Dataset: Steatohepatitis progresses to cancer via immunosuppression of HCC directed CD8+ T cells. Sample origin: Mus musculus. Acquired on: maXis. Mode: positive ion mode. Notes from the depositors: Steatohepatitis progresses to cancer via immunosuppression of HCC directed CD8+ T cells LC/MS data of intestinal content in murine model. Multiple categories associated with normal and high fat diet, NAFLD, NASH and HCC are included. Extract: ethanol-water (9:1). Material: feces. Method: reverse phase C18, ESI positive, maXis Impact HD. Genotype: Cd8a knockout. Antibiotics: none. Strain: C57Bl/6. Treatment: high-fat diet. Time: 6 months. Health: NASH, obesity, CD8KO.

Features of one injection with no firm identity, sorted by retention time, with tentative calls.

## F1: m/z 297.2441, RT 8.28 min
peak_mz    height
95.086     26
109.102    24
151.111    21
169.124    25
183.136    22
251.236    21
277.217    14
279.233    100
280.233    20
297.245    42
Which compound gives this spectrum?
Tentative composition C18H33O3+.
Annotated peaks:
95.086 C7H11+
109.102 C8H13+
151.111 C10H15O+
183.136 C11H19O2+
251.236 C17H31O+ loss of CH2O2
279.233 C18H31O2+ loss of H2O
297.245 C18H33O3+ precursor

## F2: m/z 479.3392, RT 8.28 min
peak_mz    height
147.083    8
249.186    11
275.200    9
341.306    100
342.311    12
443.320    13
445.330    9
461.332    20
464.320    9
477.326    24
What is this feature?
Tentative composition C28H47O6+. A better scan would help confirm this.
Annotated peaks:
249.186 C16H25O2+
275.200 C18H27O2+
341.306 C21H41O3+
443.320 C28H43O4+ loss of 2 H2O

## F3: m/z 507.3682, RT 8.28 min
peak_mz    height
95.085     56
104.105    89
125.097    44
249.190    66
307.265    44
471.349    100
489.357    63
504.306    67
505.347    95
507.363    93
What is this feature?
Neutral losses: H2O to 489.357, 2 H2O to 471.349. Formula: undetermined. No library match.

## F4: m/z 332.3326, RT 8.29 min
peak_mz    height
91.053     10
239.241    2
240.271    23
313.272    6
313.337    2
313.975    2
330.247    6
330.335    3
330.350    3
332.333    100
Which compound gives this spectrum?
[M]+ of C23H42N; a weak lead is Benzyl-dimethyl-tetradecylammonium, CCCCCCCCCCCCCC[N+](C)(C)Cc1ccccc1 or something close to it. Class: Benzene and substituted derivatives.
Annotated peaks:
91.053 C7H7+
240.271 C16H34N+ loss of C7H8
332.333 C23H42N+ precursor
Chance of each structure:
Benzyl-dimethyl-tetradecylammonium, CCCCCCCCCCCCCC[N+](C)(C)Cc1ccccc1 as [M]+ 0.61
N-benzylhexadecan-1-amine, CCCCCCCCCCCCCCCCNCc1ccccc1 as [M+H]+ 0.04
Piptamine(antibiotic), CCCCCCCCCCCCCCCN(C)Cc1ccccc1 as [M+H]+ 0.04
not listed 0.31

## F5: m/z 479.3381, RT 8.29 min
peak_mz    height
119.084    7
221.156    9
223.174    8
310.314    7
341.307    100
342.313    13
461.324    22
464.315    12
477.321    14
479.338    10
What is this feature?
Tentative composition C28H47O6+. A better scan would help confirm this.
Annotated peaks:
119.084 C9H11+
221.156 C14H21O2+
341.307 C21H41O3+
461.324 C28H45O5+ loss of H2O
479.338 C28H47O6+ precursor

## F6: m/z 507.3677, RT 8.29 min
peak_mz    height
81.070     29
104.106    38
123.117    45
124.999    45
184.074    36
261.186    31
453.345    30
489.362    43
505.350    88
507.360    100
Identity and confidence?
By mass alone: 104.106 C5H14NO+. Formula: undetermined. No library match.

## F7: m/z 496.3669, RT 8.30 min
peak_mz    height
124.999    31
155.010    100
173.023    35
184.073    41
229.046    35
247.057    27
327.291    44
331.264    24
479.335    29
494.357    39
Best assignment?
Formula: undetermined. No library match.

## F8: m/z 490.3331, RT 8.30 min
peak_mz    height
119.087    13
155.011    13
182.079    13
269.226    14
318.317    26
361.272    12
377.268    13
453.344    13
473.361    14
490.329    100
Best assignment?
Tentative composition C25H49NO6P+. A better scan would help confirm this.
Annotated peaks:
119.087 C9H11+
269.226 C20H29+
318.317 C22H40N+
361.272 C23H37O3+
490.329 C25H49NO6P+ precursor
Chance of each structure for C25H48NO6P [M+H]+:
CCCCCCCCC=CCCCCCCCCC#COCC(O)COP(=O)(O)OCCN 0.11
not listed 0.89

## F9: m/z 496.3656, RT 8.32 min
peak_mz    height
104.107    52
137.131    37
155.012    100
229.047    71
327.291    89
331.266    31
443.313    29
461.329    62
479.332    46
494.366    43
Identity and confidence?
Neutral losses: H2O + NH3 to 461.329. By mass alone: 104.107 C5H14NO+. Formula: undetermined. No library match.

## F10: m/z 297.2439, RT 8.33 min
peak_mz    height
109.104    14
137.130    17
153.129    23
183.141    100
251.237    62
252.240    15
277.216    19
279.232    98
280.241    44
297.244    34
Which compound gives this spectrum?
Ion C18H33O3+, likely [M+H]+ of C18H32O3; structure open.
Annotated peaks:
251.237 C17H31O+ loss of CH2O2
279.232 C18H31O2+ loss of H2O
297.244 C18H33O3+ precursor

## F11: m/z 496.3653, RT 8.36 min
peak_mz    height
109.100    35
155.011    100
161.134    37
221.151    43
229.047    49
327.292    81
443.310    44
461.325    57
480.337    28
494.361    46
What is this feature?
Neutral losses: H2O + NH3 to 461.325. Formula: undetermined. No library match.

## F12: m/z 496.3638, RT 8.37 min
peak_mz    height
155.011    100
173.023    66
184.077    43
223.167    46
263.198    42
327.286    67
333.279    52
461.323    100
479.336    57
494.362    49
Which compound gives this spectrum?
Neutral losses: NH3 to 479.336, H2O + NH3 to 461.323. Formula: undetermined. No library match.

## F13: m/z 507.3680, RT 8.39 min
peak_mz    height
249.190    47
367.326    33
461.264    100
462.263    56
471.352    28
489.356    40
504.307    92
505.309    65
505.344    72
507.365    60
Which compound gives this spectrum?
Tentative composition C30H51O6+. A better scan would help confirm this. Much of the strong signal is not assigned to this ion.

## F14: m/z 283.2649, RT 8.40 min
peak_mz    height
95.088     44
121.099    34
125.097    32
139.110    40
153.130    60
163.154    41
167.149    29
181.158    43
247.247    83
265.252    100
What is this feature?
Tentative composition C18H35O2+. Much of the strong signal is not assigned to this ion.

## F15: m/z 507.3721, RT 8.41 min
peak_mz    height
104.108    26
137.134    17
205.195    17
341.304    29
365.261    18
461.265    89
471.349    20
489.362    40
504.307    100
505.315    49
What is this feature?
Tentative composition C30H51O6+. A better scan would help confirm this. Much of the strong signal is not assigned to this ion.

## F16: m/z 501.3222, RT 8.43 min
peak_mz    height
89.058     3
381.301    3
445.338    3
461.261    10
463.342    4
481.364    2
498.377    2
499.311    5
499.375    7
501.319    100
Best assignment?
Tentative composition C30H45O6+. A better scan would help confirm this.

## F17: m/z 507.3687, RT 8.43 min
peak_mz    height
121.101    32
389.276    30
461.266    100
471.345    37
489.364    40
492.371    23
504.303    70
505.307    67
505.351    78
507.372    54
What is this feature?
Tentative composition C30H51O6+.

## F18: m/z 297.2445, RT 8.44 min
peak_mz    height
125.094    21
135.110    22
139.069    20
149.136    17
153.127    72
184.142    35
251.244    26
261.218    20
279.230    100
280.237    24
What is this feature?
Tentative composition C18H33O3+. Much of the strong signal is not assigned to this ion.

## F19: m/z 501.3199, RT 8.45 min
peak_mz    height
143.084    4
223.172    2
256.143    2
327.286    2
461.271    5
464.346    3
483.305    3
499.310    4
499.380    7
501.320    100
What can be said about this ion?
Tentative composition C30H45O6+. A better scan would help confirm this.

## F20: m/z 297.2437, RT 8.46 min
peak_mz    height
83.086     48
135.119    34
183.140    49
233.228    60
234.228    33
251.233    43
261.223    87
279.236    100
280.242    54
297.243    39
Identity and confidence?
Tentative composition C18H33O3+.

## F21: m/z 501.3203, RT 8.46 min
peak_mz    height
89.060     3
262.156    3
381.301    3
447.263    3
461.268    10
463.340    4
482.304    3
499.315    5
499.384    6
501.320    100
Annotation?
Tentative composition C30H45O6+. A better scan would help confirm this.

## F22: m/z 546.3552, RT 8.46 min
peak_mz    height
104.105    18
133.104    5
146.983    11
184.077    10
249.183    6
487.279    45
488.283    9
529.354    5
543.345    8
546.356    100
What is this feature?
Likely the lipid LPC 18:0 (C26H54NO7P, [M+Na]+).
Annotated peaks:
104.105 C5H14NO+
184.077 C12H10NO+
487.279 C23H45NaO7P+ loss of C3H9N
546.356 C26H54NNaO7P+ precursor

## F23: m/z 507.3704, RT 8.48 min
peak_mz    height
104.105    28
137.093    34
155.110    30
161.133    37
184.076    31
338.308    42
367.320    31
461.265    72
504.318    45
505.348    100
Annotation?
By mass alone: 161.133 C12H17+, 104.105 C5H14NO+. Formula: undetermined. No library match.

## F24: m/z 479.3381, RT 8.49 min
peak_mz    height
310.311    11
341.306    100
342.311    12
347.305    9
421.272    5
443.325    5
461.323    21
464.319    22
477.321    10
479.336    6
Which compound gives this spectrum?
Tentative composition C28H47O6+. A better scan would help confirm this.
Annotated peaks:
341.306 C21H41O3+
461.323 C28H45O5+ loss of H2O
479.336 C28H47O6+ precursor

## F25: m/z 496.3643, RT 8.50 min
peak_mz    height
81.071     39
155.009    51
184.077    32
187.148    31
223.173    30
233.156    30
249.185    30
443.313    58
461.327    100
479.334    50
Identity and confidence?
Neutral losses: H2O + NH3 to 461.327. By mass alone: 81.071 C6H9+. Formula: undetermined. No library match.

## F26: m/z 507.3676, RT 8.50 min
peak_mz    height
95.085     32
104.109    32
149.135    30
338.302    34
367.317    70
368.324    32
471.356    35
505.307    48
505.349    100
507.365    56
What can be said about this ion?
Tentative composition C30H51O6+. A better scan would help confirm this. Much of the strong signal is not assigned to this ion.

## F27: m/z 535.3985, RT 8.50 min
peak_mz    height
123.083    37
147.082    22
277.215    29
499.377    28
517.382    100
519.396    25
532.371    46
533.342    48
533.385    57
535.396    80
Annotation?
Neutral losses: 2 H2O to 499.377. Formula: undetermined. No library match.

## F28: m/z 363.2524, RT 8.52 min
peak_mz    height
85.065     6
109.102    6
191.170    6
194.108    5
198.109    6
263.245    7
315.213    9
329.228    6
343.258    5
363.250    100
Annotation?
Tentative composition C20H36NaO4+. A better scan would help confirm this.

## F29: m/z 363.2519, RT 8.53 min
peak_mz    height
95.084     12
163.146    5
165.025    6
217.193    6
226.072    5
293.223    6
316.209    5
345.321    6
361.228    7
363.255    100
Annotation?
Tentative composition C20H36NaO4+. A better scan would help confirm this.

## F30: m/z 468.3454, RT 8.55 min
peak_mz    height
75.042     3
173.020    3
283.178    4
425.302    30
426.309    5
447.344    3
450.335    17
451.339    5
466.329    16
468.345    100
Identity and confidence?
Tentatively the lipid LPE O-18:0 (C23H50NO6P, [M+H]+).
Annotated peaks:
75.042 C3H7O2+
173.020 C3H10O6P+
425.302 C21H46O6P+ loss of C2H5N
450.335 C23H49NO5P+ loss of H2O
468.345 C23H51NO6P+ precursor

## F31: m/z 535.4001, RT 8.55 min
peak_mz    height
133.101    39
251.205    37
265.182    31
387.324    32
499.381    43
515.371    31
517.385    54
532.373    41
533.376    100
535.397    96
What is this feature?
Neutral losses: 2 H2O to 499.381. By mass alone: 133.101 C10H13+. Formula: undetermined. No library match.

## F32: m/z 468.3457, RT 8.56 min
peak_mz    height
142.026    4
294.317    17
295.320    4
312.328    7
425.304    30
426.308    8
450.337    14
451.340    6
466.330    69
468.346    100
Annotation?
Composition C23H51NO6P+; not identified further.

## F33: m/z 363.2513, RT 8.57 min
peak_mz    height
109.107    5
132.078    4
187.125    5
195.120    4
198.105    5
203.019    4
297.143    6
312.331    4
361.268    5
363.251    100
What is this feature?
Tentative composition C20H36NaO4+. A better scan would help confirm this.

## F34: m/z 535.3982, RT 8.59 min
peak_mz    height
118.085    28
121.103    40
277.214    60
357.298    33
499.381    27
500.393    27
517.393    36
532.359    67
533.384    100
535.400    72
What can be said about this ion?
Neutral losses: 2 H2O to 499.381. By mass alone: 121.103 C9H13+, 118.085 C5H12NO2+. Formula: undetermined. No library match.
